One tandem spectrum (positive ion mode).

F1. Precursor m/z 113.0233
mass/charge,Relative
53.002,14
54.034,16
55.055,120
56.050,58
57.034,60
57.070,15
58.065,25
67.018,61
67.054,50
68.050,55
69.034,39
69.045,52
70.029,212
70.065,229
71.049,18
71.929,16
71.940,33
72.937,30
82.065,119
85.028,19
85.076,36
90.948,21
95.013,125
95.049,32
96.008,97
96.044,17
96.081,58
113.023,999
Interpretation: Losses from the precursor: H2O to 95.013, CO2 to 69.034, CH2O2 to 67.018. Fragments with one fitting formula: 95.013 C5H3O2+, 85.028 C4H5O2+, 69.034 C4H5O+, 67.018 C4H3O+, 57.034 C3H5O+. No confident formula. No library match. Retention 2.4 min.

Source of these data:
Source: Homo sapiens
Sample: method: LC-MS/MS positive, data-dependent MS2 setting IE1; material: serum
Project: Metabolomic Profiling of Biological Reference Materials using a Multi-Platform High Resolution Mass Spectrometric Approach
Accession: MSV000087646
